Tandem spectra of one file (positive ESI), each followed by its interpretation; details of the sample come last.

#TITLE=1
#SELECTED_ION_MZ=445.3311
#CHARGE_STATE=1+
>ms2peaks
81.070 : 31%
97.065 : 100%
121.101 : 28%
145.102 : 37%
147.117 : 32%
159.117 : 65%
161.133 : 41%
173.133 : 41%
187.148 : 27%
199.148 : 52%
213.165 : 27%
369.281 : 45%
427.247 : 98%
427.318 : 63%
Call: Likely formula C28H44O4 ([M+H]+, ion C28H45O4+). RT = 289 s.
Peak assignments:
- 81.070 = C6H9+
- 97.065 = C6H9O+
- 121.101 = C9H13+
- 145.102 = C11H13+
- 147.117 = C11H15+
- 159.117 = C12H15+
- 161.133 = C12H17+
- 173.133 = C13H17+
- 187.148 = C14H19+
- 199.148 = C15H19+
- 213.165 = C16H21+
- 369.281 = C25H37O2+ (loss of C3H8O2)

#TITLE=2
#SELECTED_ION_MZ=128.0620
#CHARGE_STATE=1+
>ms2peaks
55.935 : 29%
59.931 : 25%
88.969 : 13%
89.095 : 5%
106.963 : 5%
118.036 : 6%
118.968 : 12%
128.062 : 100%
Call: Likely inorganic or metal-containing ion. RT = 328 s

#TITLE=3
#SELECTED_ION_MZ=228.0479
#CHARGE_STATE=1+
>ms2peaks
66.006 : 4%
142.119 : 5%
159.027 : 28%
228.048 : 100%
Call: Best ion formula, uncertain: C13H10NOS+. RT = 318 s.
Peak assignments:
- 159.027 = C10H7S+ (loss of C3H3NO)
- 228.048 = C13H10NOS+ (precursor)

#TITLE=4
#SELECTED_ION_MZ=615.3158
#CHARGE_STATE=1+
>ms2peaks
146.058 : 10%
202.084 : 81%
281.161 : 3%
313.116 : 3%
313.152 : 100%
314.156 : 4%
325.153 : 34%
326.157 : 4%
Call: [M+Na]+ of C33H44N4O6, probably Urobilinogen, CCC1=C(C)C(Cc2[nH]c(Cc3[nH]c(CC4NC(=O)C(C)=C4CC)c(C)c3CCC(=O)O)c(CCC(=O)O)c2C)NC1=O. RT = 306 s.
Peak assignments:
- 146.058 = C7H9NNaO+
- 202.084 = C10H13NNaO2+
- 325.153 = C17H22N2NaO3+
Chance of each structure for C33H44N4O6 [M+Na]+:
- Urobilinogen, CCC1=C(C)C(Cc2[nH]c(Cc3[nH]c(CC4NC(=O)C(C)=C4CC)c(C)c3CCC(=O)O)c(CCC(=O)O)c2C)NC1=O: 73%
- CCC1=C(C)C(Cc2[nH]c(Cc3[nH]c(CC4NC(=O)C(CC)=C4C)c(C)c3CCC(=O)O)c(CCC(=O)O)c2C)NC1=O: 8%
- not listed: 19%

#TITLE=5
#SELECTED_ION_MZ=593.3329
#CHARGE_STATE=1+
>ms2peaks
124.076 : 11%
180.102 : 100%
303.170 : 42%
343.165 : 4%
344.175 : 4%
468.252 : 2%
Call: [M+H]+ of C33H44N4O6, probably Urobilinogen, CCC1=C(C)C(Cc2[nH]c(Cc3[nH]c(CC4NC(=O)C(C)=C4CC)c(C)c3CCC(=O)O)c(CCC(=O)O)c2C)NC1=O. Class: Tetrapyrroles and derivatives. RT = 304 s.
Peak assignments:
- 124.076 = C7H10NO+
- 180.102 = C10H14NO2+
- 303.170 = C17H23N2O3+
Chance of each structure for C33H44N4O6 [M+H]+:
- Urobilinogen, CCC1=C(C)C(Cc2[nH]c(Cc3[nH]c(CC4NC(=O)C(C)=C4CC)c(C)c3CCC(=O)O)c(CCC(=O)O)c2C)NC1=O: 70%
- CCC1=C(C)C(Cc2[nH]c(Cc3[nH]c(CC4NC(=O)C(CC)=C4C)c(C)c3CCC(=O)O)c(CCC(=O)O)c2C)NC1=O: 6%
- not listed: 24%

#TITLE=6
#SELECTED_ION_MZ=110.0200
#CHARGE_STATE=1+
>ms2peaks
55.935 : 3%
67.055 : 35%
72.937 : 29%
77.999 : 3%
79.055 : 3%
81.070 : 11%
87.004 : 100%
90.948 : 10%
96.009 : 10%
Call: Probably not a sample metabolite as such: magnesium adduct ion, MgC2H4N3O+. A better scan would help confirm this. RT = 331 s

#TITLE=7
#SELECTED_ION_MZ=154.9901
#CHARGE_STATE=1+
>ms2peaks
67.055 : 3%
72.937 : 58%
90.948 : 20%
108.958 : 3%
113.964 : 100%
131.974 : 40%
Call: Likely inorganic or metal-containing ion. RT = 329 s

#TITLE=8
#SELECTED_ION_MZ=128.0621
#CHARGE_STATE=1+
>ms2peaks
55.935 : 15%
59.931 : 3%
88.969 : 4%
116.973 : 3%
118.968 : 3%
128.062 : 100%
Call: Likely inorganic or metal-containing ion. RT = 298 s

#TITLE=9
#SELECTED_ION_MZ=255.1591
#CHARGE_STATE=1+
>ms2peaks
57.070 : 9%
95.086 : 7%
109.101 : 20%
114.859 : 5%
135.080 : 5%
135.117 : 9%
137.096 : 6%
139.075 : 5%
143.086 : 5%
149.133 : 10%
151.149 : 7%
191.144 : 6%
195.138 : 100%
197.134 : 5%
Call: Likely formula C14H22O4 ([M+H]+, ion C14H23O4+). RT = 288 s.
Peak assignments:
- 57.070 = C4H9+
- 95.086 = C7H11+
- 109.101 = C8H13+
- 135.080 = C9H11O+
- 135.117 = C10H15+
- 137.096 = C9H13O+
- 139.075 = C8H11O2+
- 143.086 = C11H11+
- 149.133 = C11H17+
- 151.149 = C11H19+
- 191.144 = C13H19O+ (loss of CH2O2 + H2O)
- 195.138 = C12H19O2+ (loss of C2H4O2)

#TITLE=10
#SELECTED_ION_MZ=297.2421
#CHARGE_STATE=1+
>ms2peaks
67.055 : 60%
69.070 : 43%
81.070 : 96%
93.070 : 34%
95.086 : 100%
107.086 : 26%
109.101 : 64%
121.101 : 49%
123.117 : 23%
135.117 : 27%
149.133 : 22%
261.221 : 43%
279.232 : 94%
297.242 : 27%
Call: A weak lead: FA 18:1;O2, C18H34O4, [M+H-H2O]+. RT = 319 s.
Peak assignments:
- 67.055 = C5H7+
- 69.070 = C5H9+
- 81.070 = C6H9+
- 93.070 = C7H9+
- 95.086 = C7H11+
- 107.086 = C8H11+
- 109.101 = C8H13+
- 121.101 = C9H13+
- 123.117 = C9H15+
- 135.117 = C10H15+
- 149.133 = C11H17+
- 261.221 = C18H29O+ (loss of 2 H2O)
- 279.232 = C18H31O2+ (loss of H2O)
- 297.242 = C18H33O3+ (precursor)

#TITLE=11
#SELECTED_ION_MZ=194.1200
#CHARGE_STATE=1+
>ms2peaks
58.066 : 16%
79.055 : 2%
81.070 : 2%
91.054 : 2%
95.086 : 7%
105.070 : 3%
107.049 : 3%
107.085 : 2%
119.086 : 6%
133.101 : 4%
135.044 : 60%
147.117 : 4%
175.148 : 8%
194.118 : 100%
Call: Likely formula C11H15NO2 ([M+H]+, ion C11H16NO2+). RT = 277 s.
Peak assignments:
- 58.066 = C3H8N+
- 95.086 = C7H11+ (loss of C4H5NO2)
- 105.070 = C8H9+ (loss of C3H7NO2)
- 107.049 = C7H7O+ (loss of C4H9NO)
- 119.086 = C9H11+ (loss of C2H5NO2)
- 133.101 = C10H13+ (loss of CH3NO2)
- 135.044 = C8H7O2+ (loss of C3H9N)
- 194.118 = C11H16NO2+ (precursor)
Chance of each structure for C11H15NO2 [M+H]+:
- Butyl 4-aminobenzoate, CCCCOC(=O)c1ccc(N)cc1: 17%
- pentyl pyridine-4-carboxylate, CCCCCOC(=O)c1ccncc1: 4%
- not listed: 79%

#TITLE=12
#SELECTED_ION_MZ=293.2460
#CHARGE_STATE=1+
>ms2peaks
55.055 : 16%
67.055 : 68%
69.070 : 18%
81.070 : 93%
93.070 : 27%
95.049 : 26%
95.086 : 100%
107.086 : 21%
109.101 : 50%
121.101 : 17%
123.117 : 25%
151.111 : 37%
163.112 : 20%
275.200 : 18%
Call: A weak lead: FA 18:3 methyl ester, C19H32O2, [M+H]+. RT = 327 s.
Peak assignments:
- 55.055 = C4H7+
- 67.055 = C5H7+
- 69.070 = C5H9+
- 81.070 = C6H9+
- 93.070 = C7H9+
- 95.049 = C6H7O+
- 95.086 = C7H11+
- 107.086 = C8H11+
- 109.101 = C8H13+
- 121.101 = C9H13+
- 123.117 = C9H15+
- 151.111 = C10H15O+
- 163.112 = C11H15O+

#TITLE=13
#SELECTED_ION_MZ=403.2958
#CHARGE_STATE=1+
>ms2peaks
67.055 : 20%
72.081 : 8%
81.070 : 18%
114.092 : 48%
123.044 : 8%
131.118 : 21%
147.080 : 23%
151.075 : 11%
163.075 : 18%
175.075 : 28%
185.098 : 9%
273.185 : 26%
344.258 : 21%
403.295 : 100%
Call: Best ion formula, uncertain: C24H39N2O3+. RT = 321 s.
Peak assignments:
- 67.055 = C5H7+
- 72.081 = C4H10N+
- 81.070 = C6H9+
- 114.092 = C6H12NO+
- 123.044 = C7H7O2+
- 131.118 = C6H15N2O+
- 147.080 = C10H11O+
- 151.075 = C9H11O2+
- 163.075 = C10H11O2+
- 175.075 = C11H11O2+
- 273.185 = C18H25O2+
- 344.258 = C22H34NO2+ (loss of C2H5NO)
- 403.295 = C24H39N2O3+ (precursor)

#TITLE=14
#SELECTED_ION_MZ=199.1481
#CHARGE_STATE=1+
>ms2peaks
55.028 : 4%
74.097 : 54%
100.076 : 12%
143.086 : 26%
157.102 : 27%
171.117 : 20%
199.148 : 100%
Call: Composition C15H19+; not identified further. Possibly formed in the source. RT = 305 s.
Peak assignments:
- 143.086 = C11H11+ (loss of C4H8)
- 157.102 = C12H13+ (loss of C3H6)
- 171.117 = C13H15+ (loss of C2H4)
- 199.148 = C15H19+ (precursor)

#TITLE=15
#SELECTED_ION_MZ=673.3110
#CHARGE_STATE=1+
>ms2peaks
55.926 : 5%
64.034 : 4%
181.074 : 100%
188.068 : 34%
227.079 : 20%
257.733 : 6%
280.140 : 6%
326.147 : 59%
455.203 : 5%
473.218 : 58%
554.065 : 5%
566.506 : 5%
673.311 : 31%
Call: Likely formula C37H42N6O5 ([M+Na]+, ion C37H42N6NaO5+). RT = 287 s.
Peak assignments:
- 181.074 = C10H10N2Na+
- 188.068 = C9H11NNaO2+
- 227.079 = C11H12N2NaO2+
- 280.140 = C12H18N5O3+
- 673.311 = C37H42N6NaO5+ (precursor)

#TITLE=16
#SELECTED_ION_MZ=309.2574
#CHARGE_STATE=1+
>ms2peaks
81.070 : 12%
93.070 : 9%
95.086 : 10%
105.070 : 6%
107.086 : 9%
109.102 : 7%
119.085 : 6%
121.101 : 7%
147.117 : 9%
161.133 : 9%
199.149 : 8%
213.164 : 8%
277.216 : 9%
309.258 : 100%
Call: Best ion formula, uncertain: C23H33+. A better scan would help confirm this. RT = 307 s.
Peak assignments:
- 81.070 = C6H9+
- 93.070 = C7H9+
- 95.086 = C7H11+
- 105.070 = C8H9+
- 107.086 = C8H11+
- 109.102 = C8H13+
- 119.085 = C9H11+
- 121.101 = C9H13+
- 147.117 = C11H15+
- 161.133 = C12H17+
- 199.149 = C15H19+
- 213.164 = C16H21+ (loss of C7H12)
- 309.258 = C23H33+ (precursor)

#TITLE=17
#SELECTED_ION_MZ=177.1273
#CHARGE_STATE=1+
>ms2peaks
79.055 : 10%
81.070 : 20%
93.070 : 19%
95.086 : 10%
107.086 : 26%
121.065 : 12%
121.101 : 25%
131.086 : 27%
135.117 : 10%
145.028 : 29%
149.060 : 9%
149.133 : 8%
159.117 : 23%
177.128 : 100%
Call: Composition C12H17O+; not identified further. RT = 274 s.
Peak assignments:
- 79.055 = C6H7+ (loss of C6H10O)
- 81.070 = C6H9+ (loss of C6H8O)
- 93.070 = C7H9+ (loss of C5H8O)
- 95.086 = C7H11+ (loss of C5H6O)
- 107.086 = C8H11+ (loss of C4H6O)
- 121.065 = C8H9O+ (loss of C4H8)
- 121.101 = C9H13+ (loss of C3H4O)
- 131.086 = C10H11+ (loss of C2H6O)
- 135.117 = C10H15+ (loss of C2H2O)
- 149.133 = C11H17+ (loss of CO)
- 159.117 = C12H15+ (loss of H2O)
- 177.128 = C12H17O+ (precursor)

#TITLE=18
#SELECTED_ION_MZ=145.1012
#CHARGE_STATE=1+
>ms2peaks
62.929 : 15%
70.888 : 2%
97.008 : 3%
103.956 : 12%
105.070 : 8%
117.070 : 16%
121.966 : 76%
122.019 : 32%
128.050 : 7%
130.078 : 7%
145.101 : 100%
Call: Composition C11H13+; not identified further. A better scan would help confirm this. Much of the strong signal is not assigned to this ion. RT = 328 s

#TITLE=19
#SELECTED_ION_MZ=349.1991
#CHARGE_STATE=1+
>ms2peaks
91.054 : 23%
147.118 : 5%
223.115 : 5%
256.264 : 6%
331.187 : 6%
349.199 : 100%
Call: Best ion formula, uncertain: C18H30NaO5+. Another ion of the same compound would help confirm this. RT = 303 s.
Peak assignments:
- 91.054 = C7H7+
- 147.118 = C11H15+
- 331.187 = C18H28NaO4+ (loss of H2O)
- 349.199 = C18H30NaO5+ (precursor)

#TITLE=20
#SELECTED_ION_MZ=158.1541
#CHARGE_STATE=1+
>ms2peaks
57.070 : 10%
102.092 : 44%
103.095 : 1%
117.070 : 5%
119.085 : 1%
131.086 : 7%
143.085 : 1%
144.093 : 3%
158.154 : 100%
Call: Likely formula C9H19NO ([M+H]+, ion C9H20NO+). A better scan would help confirm this. RT = 278 s.
Peak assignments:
- 57.070 = C4H9+
- 102.092 = C5H12NO+ (loss of C4H8)
- 158.154 = C9H20NO+ (precursor)

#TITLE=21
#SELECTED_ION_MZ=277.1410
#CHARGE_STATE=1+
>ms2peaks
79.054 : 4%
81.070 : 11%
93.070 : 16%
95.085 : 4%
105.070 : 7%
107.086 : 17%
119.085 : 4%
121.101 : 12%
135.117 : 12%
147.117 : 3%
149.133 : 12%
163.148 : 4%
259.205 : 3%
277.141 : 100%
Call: Likely formula C14H22O4 ([M+Na]+, ion C14H22NaO4+). RT = 288 s.
Peak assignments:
- 79.054 = C6H7+
- 81.070 = C6H9+
- 93.070 = C7H9+
- 95.085 = C7H11+
- 105.070 = C8H9+
- 107.086 = C8H11+
- 119.085 = C9H11+
- 121.101 = C9H13+
- 135.117 = C10H15+
- 147.117 = C11H15+
- 149.133 = C11H17+
- 163.148 = C12H19+
- 277.141 = C14H22NaO4+ (precursor)

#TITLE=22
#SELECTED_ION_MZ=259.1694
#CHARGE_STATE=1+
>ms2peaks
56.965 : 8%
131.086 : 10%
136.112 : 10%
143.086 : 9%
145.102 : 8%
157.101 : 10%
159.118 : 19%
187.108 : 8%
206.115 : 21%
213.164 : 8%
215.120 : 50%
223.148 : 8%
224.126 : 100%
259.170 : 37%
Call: Best ion formula, uncertain: C17H23O2+. Much of the strong signal is not assigned to this ion. RT = 274 s

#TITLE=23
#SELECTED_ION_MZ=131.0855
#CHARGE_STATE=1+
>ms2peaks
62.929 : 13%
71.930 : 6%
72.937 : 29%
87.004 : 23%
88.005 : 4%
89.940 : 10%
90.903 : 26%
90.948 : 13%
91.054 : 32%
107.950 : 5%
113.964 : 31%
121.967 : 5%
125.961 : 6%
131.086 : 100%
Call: Best ion formula, uncertain: C10H11+. Much of the strong signal is not assigned to this ion. RT = 328 s

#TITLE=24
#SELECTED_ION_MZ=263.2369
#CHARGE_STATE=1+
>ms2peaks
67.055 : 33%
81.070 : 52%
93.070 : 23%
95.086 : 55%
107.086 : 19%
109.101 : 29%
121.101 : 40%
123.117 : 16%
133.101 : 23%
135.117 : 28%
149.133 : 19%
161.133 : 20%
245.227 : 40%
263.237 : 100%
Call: Composition C18H31O+; not identified further. Class: Fatty Acyls. RT = 310 s.
Peak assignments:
- 67.055 = C5H7+
- 81.070 = C6H9+
- 93.070 = C7H9+
- 95.086 = C7H11+
- 107.086 = C8H11+
- 109.101 = C8H13+
- 121.101 = C9H13+
- 123.117 = C9H15+
- 133.101 = C10H13+
- 135.117 = C10H15+
- 149.133 = C11H17+
- 161.133 = C12H17+
- 245.227 = C18H29+ (loss of H2O)
- 263.237 = C18H31O+ (precursor)

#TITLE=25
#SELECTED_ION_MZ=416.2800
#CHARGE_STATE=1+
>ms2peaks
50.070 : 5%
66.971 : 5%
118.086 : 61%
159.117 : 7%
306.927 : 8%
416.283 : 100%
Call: Fragments with one fitting formula: 159.117 C12H15+, 118.086 C5H12NO2+. Tentative formulas, best first: C25H38NO4+ (score 0.45, explains 59%). RT = 313 s

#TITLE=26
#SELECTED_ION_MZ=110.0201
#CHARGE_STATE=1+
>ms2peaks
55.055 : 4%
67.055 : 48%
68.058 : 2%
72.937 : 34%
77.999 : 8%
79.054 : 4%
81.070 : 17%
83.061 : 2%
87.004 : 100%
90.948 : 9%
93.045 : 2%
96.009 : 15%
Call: Probably not a sample metabolite as such: magnesium adduct ion, MgC2H4N3O+. A better scan would help confirm this. RT = 300 s

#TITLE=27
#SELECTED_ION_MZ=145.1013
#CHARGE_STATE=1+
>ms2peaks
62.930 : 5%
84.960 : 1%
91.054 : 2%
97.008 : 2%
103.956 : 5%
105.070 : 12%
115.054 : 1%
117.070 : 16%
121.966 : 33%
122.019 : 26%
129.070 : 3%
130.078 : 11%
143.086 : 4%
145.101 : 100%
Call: Composition C11H13+; not identified further. A better scan would help confirm this. RT = 297 s

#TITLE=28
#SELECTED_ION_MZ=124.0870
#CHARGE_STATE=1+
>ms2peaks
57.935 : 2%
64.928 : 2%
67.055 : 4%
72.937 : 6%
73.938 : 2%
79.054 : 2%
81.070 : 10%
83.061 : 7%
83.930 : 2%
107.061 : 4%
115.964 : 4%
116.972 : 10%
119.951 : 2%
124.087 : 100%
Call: Composition C6H10N3+; not identified further. RT = 328 s

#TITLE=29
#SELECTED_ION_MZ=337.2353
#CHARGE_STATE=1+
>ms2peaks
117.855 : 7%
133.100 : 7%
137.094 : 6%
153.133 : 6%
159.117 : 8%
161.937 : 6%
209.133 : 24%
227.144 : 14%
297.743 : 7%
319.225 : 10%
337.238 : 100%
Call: Losses from the precursor: H2O to 319.225. RT = 291 s

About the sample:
Sample origin: Mus musculus
Mass spectrometer: Q Exactive
Preparation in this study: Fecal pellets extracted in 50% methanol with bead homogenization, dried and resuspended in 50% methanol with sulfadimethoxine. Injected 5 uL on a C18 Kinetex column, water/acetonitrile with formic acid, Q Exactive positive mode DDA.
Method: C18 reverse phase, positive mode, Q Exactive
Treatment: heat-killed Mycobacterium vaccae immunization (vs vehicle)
Setting: chronic disruption of rhythms
Social defeat: SHC
Latitude and longitude as deposited: 40.10 N, 107.25 W
Strain: C57BL/6N
Time: day 62
Material: feces
Title: ONR Primary - Stool
Keywords: GNPS, stool, sleep, metabolomics
Repository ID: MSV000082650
